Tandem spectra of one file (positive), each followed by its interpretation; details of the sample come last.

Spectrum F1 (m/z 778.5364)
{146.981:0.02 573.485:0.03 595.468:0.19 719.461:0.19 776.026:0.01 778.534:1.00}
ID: Ion formula probably C42H78NNaO8P+. tR 365 s.
Peak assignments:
  146.981: C2H5NaO4P+
  719.461: C39H69NaO8P+ (loss of C3H9N)
  778.534: precursor

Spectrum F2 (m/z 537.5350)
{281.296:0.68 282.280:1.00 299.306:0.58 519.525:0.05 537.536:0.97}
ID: Likely N-[2-(hexadecanoylamino)ethyl]hexadecanamide, CCCCCCCCCCCCCCCC(=O)NCCNC(=O)CCCCCCCCCCCCCCC or a close isomer (C34H68N2O2, [M+H]+). Likely class: Fatty Acyls. tR 446 s.
Structure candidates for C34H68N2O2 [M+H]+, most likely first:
  N-[2-(hexadecanoylamino)ethyl]hexadecanamide, CCCCCCCCCCCCCCCC(=O)NCCNC(=O)CCCCCCCCCCCCCCC 0.72
  2-hexyl-N-[2-(2-hexyldecanoylamino)ethyl]decanamide, CCCCCCCCC(CCCCCC)C(=O)NCCNC(=O)C(CCCCCC)CCCCCCCC 0.04
  other 0.24
Peak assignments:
  281.296: C18H37N2+
  282.280: C18H36NO+
  299.306: C18H39N2O+
  519.525: C34H67N2O+ (loss of H2O)
  537.536: precursor

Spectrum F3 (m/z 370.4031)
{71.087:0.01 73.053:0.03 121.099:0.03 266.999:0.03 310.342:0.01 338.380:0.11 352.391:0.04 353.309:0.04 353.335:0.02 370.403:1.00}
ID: Ion formula probably C24H52NO+. A better scan would help confirm this. tR 495 s.

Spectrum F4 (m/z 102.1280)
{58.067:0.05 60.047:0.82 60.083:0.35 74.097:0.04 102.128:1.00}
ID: Ion formula probably C6H16N+. tR 209 s.

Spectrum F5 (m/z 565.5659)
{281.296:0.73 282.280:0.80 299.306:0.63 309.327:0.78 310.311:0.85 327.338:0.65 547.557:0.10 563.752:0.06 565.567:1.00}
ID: Likely N-[2-(hexadecanoylamino)ethyl]octadecanamide, CCCCCCCCCCCCCCCCCC(=O)NCCNC(=O)CCCCCCCCCCCCCCC or a close isomer (C36H72N2O2, [M+H]+). Likely class: Fatty Acyls. tR 469 s.
Structure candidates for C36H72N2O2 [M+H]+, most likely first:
  N-[2-(hexadecanoylamino)ethyl]octadecanamide, CCCCCCCCCCCCCCCCCC(=O)NCCNC(=O)CCCCCCCCCCCCCCC 0.73
  other 0.27
Peak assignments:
  281.296: C18H37N2+
  282.280: C18H36NO+
  299.306: C18H39N2O+
  309.327: C20H41N2+
  310.311: C20H40NO+
  327.338: C20H43N2O+
  547.557: C36H71N2O+ (loss of H2O)
  565.567: precursor

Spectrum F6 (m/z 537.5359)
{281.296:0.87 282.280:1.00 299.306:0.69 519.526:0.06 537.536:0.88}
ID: Tentatively N-[2-(hexadecanoylamino)ethyl]hexadecanamide, CCCCCCCCCCCCCCCC(=O)NCCNC(=O)CCCCCCCCCCCCCCC or a related isomer (C34H68N2O2, [M+H]+). Likely class: Fatty Acyls. tR 436 s.
Structure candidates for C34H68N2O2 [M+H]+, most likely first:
  N-[2-(hexadecanoylamino)ethyl]hexadecanamide, CCCCCCCCCCCCCCCC(=O)NCCNC(=O)CCCCCCCCCCCCCCC 0.69
  other 0.31
Peak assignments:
  281.296: C18H37N2+
  282.280: C18H36NO+
  299.306: C18H39N2O+
  519.526: C34H67N2O+ (loss of H2O)
  537.536: precursor

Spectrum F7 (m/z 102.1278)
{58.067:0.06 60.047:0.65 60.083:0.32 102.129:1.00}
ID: Ion formula probably C6H16N+. tR 198 s.

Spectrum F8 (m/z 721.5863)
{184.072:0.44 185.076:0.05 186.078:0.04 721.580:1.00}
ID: Ion C39H82N2O7P+, likely [M+H]+ of C39H81N2O7P; structure open. tR 352 s.
Peak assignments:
  184.072: C5H15NO4P+
  721.580: precursor

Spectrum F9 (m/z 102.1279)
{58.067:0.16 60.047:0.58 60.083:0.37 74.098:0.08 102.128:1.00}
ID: Ion formula probably C6H16N+. tR 499 s.

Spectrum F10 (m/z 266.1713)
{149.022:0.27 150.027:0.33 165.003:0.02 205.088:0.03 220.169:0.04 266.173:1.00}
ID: Ion formula C13H25NNaO3+; adduct and structure open. This ion alone may not settle the call. tR 200 s.

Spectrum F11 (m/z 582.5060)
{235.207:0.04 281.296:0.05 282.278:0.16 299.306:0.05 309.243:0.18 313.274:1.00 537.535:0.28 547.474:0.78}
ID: Ion formula probably C35H68NO5+. tR 439 s.
Peak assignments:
  282.278: C18H36NO+
  309.243: C19H33O3+
  313.274: C19H37O3+
  547.474: C35H63O4+ (loss of H2O + NH3)

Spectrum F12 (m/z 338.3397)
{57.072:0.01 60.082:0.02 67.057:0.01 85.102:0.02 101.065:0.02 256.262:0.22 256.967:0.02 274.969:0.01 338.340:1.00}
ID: Tentatively N-cyclohexylhexadecanamide, CCCCCCCCCCCCCCCC(=O)NC1CCCCC1 or a related isomer (C22H43NO, [M+H]+). tR 252 s.
Structure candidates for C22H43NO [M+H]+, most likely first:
  N-cyclohexylhexadecanamide, CCCCCCCCCCCCCCCC(=O)NC1CCCCC1 0.59
  other 0.41
Peak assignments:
  60.082: C3H10N+
  85.102: C6H13+
  256.262: C16H34NO+ (loss of C6H10)
  338.340: precursor

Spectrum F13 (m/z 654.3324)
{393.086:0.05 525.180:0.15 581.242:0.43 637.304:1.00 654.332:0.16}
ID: Tentatively CC(C)(C)c1ccc(OP2(=O)OCC3(CO2)COP(=O)(Oc2ccc(C(C)(C)C)cc2C(C)(C)C)OC3)c(C(C)(C)C)c1 (C33H50O8P2, [M+NH4]+). tR 154 s.
Structure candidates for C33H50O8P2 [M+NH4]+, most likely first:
  CC(C)(C)c1ccc(OP2(=O)OCC3(CO2)COP(=O)(Oc2ccc(C(C)(C)C)cc2C(C)(C)C)OC3)c(C(C)(C)C)c1 0.63
  other 0.37
Peak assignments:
  393.086: C15H23O8P2+
  525.180: C25H35O8P2+ (loss of C8H19N)
  581.242: C29H43O8P2+ (loss of C4H11N)
  637.304: C33H51O8P2+ (loss of NH3)
  654.332: precursor

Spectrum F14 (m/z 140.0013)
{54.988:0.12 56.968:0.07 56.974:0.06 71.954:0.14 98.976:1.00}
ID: Reads as inorganic or metal-containing ion. tR 139 s.

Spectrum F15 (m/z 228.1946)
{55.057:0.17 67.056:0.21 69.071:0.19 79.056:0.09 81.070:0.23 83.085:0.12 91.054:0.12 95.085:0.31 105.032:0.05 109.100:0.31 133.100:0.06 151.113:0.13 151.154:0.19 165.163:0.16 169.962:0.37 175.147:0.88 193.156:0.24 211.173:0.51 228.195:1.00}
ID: Ion formula C13H26NO2+; adduct and structure open. A better scan would help confirm this. tR 188 s.

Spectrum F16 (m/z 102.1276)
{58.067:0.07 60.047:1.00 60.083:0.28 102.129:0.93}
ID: Ion formula probably C6H16N+. Some main peaks are unassigned, so the spectrum may be mixed. tR 155 s.

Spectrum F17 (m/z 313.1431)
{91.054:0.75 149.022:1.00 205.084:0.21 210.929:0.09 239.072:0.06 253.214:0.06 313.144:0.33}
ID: Likely Benzyl butyl phthalate, CCCCOC(=O)c1ccccc1C(=O)OCc1ccccc1 or a close isomer (C19H20O4, [M+H]+). Likely class: Benzene and substituted derivatives. A better scan would help confirm this. tR 183 s.
Structure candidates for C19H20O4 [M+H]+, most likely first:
  Benzyl butyl phthalate, CCCCOC(=O)c1ccccc1C(=O)OCc1ccccc1 0.77
  other 0.23
Peak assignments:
  91.054: C7H7+
  149.022: C8H5O3+ (loss of C11H16O)
  313.144: precursor

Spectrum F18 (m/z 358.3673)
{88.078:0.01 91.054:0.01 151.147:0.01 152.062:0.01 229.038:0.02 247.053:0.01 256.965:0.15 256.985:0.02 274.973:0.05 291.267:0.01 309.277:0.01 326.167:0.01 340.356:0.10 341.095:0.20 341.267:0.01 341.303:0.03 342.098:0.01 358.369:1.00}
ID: Ion formula probably C22H48NO2+. tR 191 s.

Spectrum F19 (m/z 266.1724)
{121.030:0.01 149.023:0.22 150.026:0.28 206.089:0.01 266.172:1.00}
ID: Ion formula C13H25NNaO3+; adduct and structure open. This ion alone may not settle the call. tR 183 s.

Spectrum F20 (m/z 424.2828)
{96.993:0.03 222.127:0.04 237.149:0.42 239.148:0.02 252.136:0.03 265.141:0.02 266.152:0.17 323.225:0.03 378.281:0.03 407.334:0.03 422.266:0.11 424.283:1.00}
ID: Candidate ion formulas, none certain: C22H38N3O5+, score 0.10. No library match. tR 182 s.

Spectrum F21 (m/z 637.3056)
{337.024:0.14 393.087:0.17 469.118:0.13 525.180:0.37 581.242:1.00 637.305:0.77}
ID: Ion formula probably C33H51O8P2+. This ion alone may not settle the call. tR 160 s.
Peak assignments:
  393.087: C15H23O8P2+
  469.118: C21H27O8P2+ (loss of C12H24)
  525.180: C25H35O8P2+ (loss of C8H16)
  581.242: C29H43O8P2+ (loss of C4H8)
  637.305: precursor

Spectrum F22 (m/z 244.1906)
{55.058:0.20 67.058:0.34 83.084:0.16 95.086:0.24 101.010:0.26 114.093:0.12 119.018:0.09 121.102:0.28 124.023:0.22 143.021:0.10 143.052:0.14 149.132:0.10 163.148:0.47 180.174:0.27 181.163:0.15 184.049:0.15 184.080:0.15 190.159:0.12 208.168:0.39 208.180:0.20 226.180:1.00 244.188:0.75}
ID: Mass differences fit H2O to 226.180, 2 H2O to 208.168, 3 H2O to 190.159, CH2O2 + H2O to 180.174. Candidate ion formulas, none certain: C13H26NO3+, score 0.93. The first would be C13H25NO3 as [M+H]+. Assuming C13H26NO3+: main product ions: 226.180 C13H24NO2+, 208.168 C13H22NO+, 190.159 C13H20N+, 180.174 C12H22N+, 163.148 C12H19+, 149.132 C11H17+, 121.102 C9H13+, 95.086 C7H11+. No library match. tR 186 s.

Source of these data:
Organism: Homo sapiens
Genotype: PPP1R3B overexpression
Material: cells
Method: QTOF positive mode
Dose: 200 uM
Time: 24 h
Medium: delipidated serum DMEM
Treatment: oleic acid
Strain: Huh7 Lok cell line
Dataset: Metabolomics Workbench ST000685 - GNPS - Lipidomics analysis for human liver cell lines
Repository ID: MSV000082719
